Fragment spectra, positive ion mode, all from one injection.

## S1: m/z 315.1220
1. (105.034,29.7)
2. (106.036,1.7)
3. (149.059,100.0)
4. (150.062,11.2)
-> Likely Diethylene glycol dibenzoate, O=C(OCCOCCOC(=O)c1ccccc1)c1ccccc1 (C18H18O5, [M+H]+). A better scan would help confirm this. Eluted at 1 s.
Chance of each structure for C18H18O5 [M+H]+: Diethylene glycol dibenzoate, O=C(OCCOCCOC(=O)c1ccccc1)c1ccccc1 0.83 | other 0.17

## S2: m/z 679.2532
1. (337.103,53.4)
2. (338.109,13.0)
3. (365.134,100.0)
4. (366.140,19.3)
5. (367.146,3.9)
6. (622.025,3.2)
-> Ranked ion formulas (unconfirmed): C40H39O10+ 0.13. Eluted at 6 s.

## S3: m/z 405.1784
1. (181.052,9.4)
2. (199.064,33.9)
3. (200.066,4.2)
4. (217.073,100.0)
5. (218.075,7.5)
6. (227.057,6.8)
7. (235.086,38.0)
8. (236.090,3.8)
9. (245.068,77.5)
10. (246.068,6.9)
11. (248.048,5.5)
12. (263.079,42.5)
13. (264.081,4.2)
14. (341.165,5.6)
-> Ranked ion formulas (unconfirmed): C19H25N4O6+ 0.13. Eluted at 59 s.

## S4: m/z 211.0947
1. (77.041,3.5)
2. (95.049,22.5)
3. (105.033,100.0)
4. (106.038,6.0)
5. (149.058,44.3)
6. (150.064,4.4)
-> Likely 2-(2-Hydroxyethoxy)ethyl benzoate, O=C(OCCOCCO)c1ccccc1 (C11H14O4, [M+H]+). Class: Benzene and substituted derivatives. Eluted at 66 s.
Chance of each structure for C11H14O4 [M+H]+: 2-(2-Hydroxyethoxy)ethyl benzoate, O=C(OCCOCCO)c1ccccc1 0.75 | other 0.25

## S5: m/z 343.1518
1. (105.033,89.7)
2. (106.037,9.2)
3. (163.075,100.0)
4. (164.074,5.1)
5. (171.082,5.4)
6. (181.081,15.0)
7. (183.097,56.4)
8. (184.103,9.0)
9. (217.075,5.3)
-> [M+H]+ of C20H22O5; a weak lead is Di(propylene glycol) dibenzoate, CC(COCC(C)OC(=O)c1ccccc1)OC(=O)c1ccccc1 or something close to it. Eluted at 71 s.
Chance of each structure for C20H22O5 [M+H]+: Di(propylene glycol) dibenzoate, CC(COCC(C)OC(=O)c1ccccc1)OC(=O)c1ccccc1 0.31 | 2-(2-benzoyloxypropoxy)propyl benzoate, CC(COC(=O)c1ccccc1)OCC(C)OC(=O)c1ccccc1 0.20 | 3-(3-benzoyloxypropoxy)propyl benzoate, O=C(OCCCOCCCOC(=O)c1ccccc1)c1ccccc1 0.10 | 3-(2-benzoyloxypropoxy)propyl benzoate, CC(COCCCOC(=O)c1ccccc1)OC(=O)c1ccccc1 0.04 | other 0.35

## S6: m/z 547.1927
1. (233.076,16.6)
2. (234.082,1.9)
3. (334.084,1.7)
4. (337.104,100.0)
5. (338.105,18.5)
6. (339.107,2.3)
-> Ranked ion formulas (unconfirmed): C26H31N2O11+ 0.10. Eluted at 106 s.

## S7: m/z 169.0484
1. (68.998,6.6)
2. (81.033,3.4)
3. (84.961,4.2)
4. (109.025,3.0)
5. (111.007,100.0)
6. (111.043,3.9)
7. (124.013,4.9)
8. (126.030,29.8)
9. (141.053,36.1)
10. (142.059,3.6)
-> [M+H]+ of C8H8O4; best candidate, uncertain: 2,6-Dimethoxyquinone, COC1=CC(=O)C=C(OC)C1=O. Class: Organooxygen compounds. Eluted at 107 s.
Chance of each structure for C8H8O4 [M+H]+: 2,6-Dimethoxyquinone, COC1=CC(=O)C=C(OC)C1=O 0.60 | 2,5-Dimethoxy-1,4-benzoquinone, COC1=CC(=O)C(OC)=CC1=O 0.14 | 4,5-dimethoxycyclohexa-3,5-diene-1,2-dione, COC1=CC(=O)C(=O)C=C1OC 0.05 | 3,5-dimethoxycyclohexa-3,5-diene-1,2-dione, COC1=CC(=O)C(=O)C(OC)=C1 0.04 | other 0.17

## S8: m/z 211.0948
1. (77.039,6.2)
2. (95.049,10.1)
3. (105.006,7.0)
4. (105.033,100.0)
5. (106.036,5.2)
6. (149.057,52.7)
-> Likely 2-(2-Hydroxyethoxy)ethyl benzoate, O=C(OCCOCCO)c1ccccc1 (C11H14O4, [M+H]+). Class: Benzene and substituted derivatives. Eluted at 114 s.
Chance of each structure for C11H14O4 [M+H]+: 2-(2-Hydroxyethoxy)ethyl benzoate, O=C(OCCOCCO)c1ccccc1 0.74 | other 0.26

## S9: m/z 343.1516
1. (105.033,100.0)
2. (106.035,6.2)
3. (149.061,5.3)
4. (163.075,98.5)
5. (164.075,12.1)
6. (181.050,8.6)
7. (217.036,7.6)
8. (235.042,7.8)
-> [M+H]+ of C20H22O5; best candidate, uncertain: Di(propylene glycol) dibenzoate, CC(COCC(C)OC(=O)c1ccccc1)OC(=O)c1ccccc1. Class: Benzene and substituted derivatives. Eluted at 114 s.
Chance of each structure for C20H22O5 [M+H]+: Di(propylene glycol) dibenzoate, CC(COCC(C)OC(=O)c1ccccc1)OC(=O)c1ccccc1 0.60 | 2-(2-benzoyloxypropoxy)propyl benzoate, CC(COC(=O)c1ccccc1)OCC(C)OC(=O)c1ccccc1 0.11 | 3-(3-benzoyloxypropoxy)propyl benzoate, O=C(OCCCOCCCOC(=O)c1ccccc1)c1ccccc1 0.10 | 2-(1-benzoyloxypropan-2-yloxy)propyl benzoate, CC(COC(=O)c1ccccc1)OC(C)COC(=O)c1ccccc1 0.09 | other 0.10

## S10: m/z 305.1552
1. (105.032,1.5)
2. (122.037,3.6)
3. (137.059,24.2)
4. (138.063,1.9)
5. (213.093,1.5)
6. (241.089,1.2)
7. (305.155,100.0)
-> Likely Hexaethylene glycol, OCCOCCOCCOCCOCCOCCO (C12H26O7, [M+Na]+). This ion alone may not settle the call. Eluted at 124 s.

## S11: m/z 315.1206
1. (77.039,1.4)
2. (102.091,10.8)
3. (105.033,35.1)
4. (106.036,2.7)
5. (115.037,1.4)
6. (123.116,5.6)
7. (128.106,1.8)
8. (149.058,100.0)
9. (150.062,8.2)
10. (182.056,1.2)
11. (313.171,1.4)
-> Likely Diethylene glycol dibenzoate, O=C(OCCOCCOC(=O)c1ccccc1)c1ccccc1 (C18H18O5, [M+H]+). A better scan would help confirm this. Eluted at 140 s.
Chance of each structure for C18H18O5 [M+H]+: Diethylene glycol dibenzoate, O=C(OCCOCCOC(=O)c1ccccc1)c1ccccc1 0.72 | other 0.28

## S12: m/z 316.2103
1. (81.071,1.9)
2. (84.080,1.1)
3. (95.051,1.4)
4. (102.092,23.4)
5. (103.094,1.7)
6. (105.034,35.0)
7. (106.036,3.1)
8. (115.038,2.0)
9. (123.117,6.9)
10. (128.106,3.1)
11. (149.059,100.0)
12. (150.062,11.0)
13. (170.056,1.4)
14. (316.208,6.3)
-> C16H30NO5+; most likely C16H29NO5 as [M+H]+. No structure assigned. A better scan would help confirm this. Eluted at 142 s.
Chance of each structure for C16H29NO5 [M+H]+: COC(=O)CCC(=O)OCCN1C(C)(C)CC(O)CC1(C)C 0.09 | CC1(C)CC(OC(=O)CCCC(=O)O)CC(C)(C)N1CCO (in silico) 0.03 | other 0.88

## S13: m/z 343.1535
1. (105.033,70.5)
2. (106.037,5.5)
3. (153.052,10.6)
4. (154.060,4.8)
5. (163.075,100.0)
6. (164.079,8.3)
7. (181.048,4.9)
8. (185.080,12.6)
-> [M+H]+ of C20H22O5; best candidate, uncertain: Di(propylene glycol) dibenzoate, CC(COCC(C)OC(=O)c1ccccc1)OC(=O)c1ccccc1. Class: Benzene and substituted derivatives. Eluted at 147 s.
Chance of each structure for C20H22O5 [M+H]+: Di(propylene glycol) dibenzoate, CC(COCC(C)OC(=O)c1ccccc1)OC(=O)c1ccccc1 0.60 | 2-(2-benzoyloxypropoxy)propyl benzoate, CC(COC(=O)c1ccccc1)OCC(C)OC(=O)c1ccccc1 0.11 | 3-(3-benzoyloxypropoxy)propyl benzoate, O=C(OCCCOCCCOC(=O)c1ccccc1)c1ccccc1 0.10 | 2-(1-benzoyloxypropan-2-yloxy)propyl benzoate, CC(COC(=O)c1ccccc1)OC(C)COC(=O)c1ccccc1 0.09 | other 0.10

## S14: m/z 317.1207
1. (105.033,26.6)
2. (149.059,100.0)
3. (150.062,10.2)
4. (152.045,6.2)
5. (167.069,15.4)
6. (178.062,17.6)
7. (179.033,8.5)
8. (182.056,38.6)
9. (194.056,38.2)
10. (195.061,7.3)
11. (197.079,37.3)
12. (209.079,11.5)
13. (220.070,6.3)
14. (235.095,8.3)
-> Tentative composition C14H21O8+. This spectrum alone may not be enough to confirm it. Eluted at 150 s.

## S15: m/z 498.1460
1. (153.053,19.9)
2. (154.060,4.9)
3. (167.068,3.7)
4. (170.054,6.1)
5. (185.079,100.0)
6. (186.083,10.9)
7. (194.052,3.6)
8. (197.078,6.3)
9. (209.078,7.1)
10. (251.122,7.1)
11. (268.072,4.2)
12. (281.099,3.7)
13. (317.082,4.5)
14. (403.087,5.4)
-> Tentative composition C19H29N3NaO9S+. This ion alone may not settle the call. Eluted at 151 s.

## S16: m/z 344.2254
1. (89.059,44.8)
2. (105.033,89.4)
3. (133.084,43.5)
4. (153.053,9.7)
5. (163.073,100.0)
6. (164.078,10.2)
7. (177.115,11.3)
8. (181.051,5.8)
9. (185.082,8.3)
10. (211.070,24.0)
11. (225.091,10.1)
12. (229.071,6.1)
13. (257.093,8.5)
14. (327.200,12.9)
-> The ion is C14H34NO8+. A better scan would help confirm this. Much of the strong signal is not assigned to this ion. Eluted at 157 s.

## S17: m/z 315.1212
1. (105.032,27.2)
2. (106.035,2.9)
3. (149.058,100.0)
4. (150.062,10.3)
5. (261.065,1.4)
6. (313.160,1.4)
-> Likely Diethylene glycol dibenzoate, O=C(OCCOCCOC(=O)c1ccccc1)c1ccccc1 (C18H18O5, [M+H]+). A better scan would help confirm this. Eluted at 162 s.
Chance of each structure for C18H18O5 [M+H]+: Diethylene glycol dibenzoate, O=C(OCCOCCOC(=O)c1ccccc1)c1ccccc1 0.76 | other 0.24

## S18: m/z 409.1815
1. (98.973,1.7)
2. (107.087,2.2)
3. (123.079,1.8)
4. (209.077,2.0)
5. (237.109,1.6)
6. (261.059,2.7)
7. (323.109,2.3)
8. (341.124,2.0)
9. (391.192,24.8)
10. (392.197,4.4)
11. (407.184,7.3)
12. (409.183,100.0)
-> Tentative composition C19H30NaO8+. A better scan would help confirm this. Eluted at 163 s.

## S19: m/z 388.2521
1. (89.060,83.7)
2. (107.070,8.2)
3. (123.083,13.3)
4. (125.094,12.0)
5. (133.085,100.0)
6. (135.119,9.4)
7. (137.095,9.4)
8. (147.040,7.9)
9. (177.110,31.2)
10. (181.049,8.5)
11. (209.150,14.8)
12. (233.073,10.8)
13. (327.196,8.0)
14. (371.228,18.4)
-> Likely Octaethylene glycol, OCCOCCOCCOCCOCCOCCOCCOCCO (C16H34O9, [M+NH4]+). Class: Organooxygen compounds. Eluted at 170 s.
Chance of each structure for C16H34O9 [M+NH4]+: Octaethylene glycol, OCCOCCOCCOCCOCCOCCOCCOCCO 0.86 | other 0.14

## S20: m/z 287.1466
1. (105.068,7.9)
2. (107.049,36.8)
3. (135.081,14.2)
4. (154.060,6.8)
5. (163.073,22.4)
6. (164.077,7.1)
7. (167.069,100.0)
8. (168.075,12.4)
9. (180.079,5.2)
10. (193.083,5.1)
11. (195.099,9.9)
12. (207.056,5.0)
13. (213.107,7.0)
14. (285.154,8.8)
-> C14H23O6+; most likely C14H22O6 as [M+H]+. No structure assigned. A better scan would help confirm this. Eluted at 170 s.
Chance of each structure for C14H22O6 [M+H]+: COc1cc(CCCO)cc(OC)c1OC(CO)CO 0.30 | other 0.70

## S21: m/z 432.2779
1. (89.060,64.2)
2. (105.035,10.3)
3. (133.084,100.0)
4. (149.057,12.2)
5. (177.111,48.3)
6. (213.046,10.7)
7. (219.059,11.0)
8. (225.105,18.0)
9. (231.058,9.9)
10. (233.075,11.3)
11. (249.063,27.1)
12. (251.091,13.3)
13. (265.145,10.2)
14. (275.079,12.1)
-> Tentative composition C18H42NO10+. This ion alone may not settle the call. Eluted at 180 s.

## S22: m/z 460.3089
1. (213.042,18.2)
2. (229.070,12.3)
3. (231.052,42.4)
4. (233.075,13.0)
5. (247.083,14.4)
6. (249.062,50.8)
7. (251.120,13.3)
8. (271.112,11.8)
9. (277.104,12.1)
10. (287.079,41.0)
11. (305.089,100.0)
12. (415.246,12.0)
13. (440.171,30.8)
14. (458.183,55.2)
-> Tentative composition C20H46NO10+. A better scan would help confirm this. Much of the strong signal is not assigned to this ion. Eluted at 180 s.

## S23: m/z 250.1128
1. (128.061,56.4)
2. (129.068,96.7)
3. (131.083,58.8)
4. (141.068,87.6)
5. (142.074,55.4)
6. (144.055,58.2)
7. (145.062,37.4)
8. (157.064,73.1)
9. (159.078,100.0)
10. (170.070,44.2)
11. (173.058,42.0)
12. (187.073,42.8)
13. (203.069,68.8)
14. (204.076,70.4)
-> Tentative composition C14H17O4+. The selected precursor is its M+1 isotope peak. Eluted at 189 s.

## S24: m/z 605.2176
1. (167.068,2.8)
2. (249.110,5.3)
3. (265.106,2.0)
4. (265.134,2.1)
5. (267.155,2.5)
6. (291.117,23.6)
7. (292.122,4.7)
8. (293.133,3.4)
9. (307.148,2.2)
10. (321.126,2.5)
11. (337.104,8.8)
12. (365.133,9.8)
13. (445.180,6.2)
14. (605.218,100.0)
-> Likely Lyoniresinol 9'-glucoside, COc1cc(C2c3c(cc(OC)c(O)c3OC)CC(CO)C2COC2OC(CO)C(O)C(O)C2O)cc(OC)c1O or a close isomer (C28H38O13, [M+Na]+). Class: Lignan glycosides. Eluted at 190 s.
Chance of each structure for C28H38O13 [M+Na]+: Lyoniresinol 9'-glucoside, COc1cc(C2c3c(cc(OC)c(O)c3OC)CC(CO)C2COC2OC(CO)C(O)C(O)C2O)cc(OC)c1O 0.71 | Lyoniresinol 9-glucoside, COc1cc(C2c3c(cc(OC)c(O)c3OC)CC(COC3OC(CO)C(O)C(O)C3O)C2CO)cc(OC)c1O 0.03 | other 0.26

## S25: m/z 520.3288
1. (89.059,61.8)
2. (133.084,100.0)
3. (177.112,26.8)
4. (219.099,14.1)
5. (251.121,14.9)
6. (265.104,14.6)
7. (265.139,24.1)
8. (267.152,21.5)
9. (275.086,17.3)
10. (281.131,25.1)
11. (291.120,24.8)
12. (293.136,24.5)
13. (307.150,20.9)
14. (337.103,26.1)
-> The ion is C22H50NO12+. A better scan would help confirm this. Much of the strong signal is not assigned to this ion. Eluted at 194 s.

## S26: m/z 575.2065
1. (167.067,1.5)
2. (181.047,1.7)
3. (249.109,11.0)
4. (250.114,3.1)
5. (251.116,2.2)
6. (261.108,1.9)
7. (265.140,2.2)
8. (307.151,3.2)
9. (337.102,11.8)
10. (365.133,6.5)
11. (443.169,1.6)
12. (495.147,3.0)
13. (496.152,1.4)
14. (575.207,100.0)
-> Likely Lyoniside, COc1cc(C2c3c(cc(OC)c(O)c3OC)CC(CO)C2COC2OCC(O)C(O)C2O)cc(OC)c1O or a close isomer (C27H36O12, [M+Na]+). Eluted at 196 s.
Chance of each structure for C27H36O12 [M+Na]+: Lyoniside, COc1cc(C2c3c(cc(OC)c(O)c3OC)CC(CO)C2COC2OCC(O)C(O)C2O)cc(OC)c1O 0.42 | other 0.58

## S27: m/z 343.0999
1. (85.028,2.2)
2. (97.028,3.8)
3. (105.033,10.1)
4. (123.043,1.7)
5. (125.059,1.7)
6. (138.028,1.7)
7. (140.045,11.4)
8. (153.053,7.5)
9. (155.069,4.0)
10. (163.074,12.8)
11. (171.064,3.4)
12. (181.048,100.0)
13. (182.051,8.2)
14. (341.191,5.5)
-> [M+H-H2O]+ of C15H20O10; a weak lead is COc1cc(C(=O)OCC2OC(O)C(O)C(O)C2O)cc(OC)c1O or something close to it. Eluted at 198 s.
Chance of each structure for C15H20O10 [M+H-H2O]+: COc1cc(C(=O)OCC2OC(O)C(O)C(O)C2O)cc(OC)c1O 0.42 | Benzoic acid + 1O, 2MeO, O-Hex, COc1cc(C(=O)OC2OC(CO)C(O)C(O)C2O)cc(OC)c1O 0.08 | COc1cc(C(=O)OC2C(O)OC(CO)C(O)C2O)cc(OC)c1O 0.03 | COc1cc(C(=O)OC2C(O)C(O)OC(CO)C2O)cc(OC)c1O (in silico) 0.03 | other 0.44

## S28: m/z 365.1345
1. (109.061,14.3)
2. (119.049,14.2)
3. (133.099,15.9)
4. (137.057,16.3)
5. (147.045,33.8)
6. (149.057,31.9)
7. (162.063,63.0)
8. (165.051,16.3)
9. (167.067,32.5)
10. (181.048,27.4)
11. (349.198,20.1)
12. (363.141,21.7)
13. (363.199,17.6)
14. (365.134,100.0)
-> Tentative composition C20H22NaO5+. This ion alone may not settle the call. Eluted at 198 s.

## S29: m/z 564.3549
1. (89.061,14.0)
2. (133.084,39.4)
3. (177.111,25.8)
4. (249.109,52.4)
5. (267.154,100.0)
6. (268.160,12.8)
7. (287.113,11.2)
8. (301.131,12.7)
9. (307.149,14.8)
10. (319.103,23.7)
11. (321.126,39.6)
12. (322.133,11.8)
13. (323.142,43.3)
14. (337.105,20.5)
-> Tentative composition C24H54NO13+. Eluted at 200 s.

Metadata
Species: Homo sapiens
Instrument: maXis
Preparation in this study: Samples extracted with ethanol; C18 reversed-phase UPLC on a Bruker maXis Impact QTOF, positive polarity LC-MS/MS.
Method: C18 RP-UPLC maXis Impact positive mode
Material: skin swab
Clinical group: healthy late preterm infant
Tags: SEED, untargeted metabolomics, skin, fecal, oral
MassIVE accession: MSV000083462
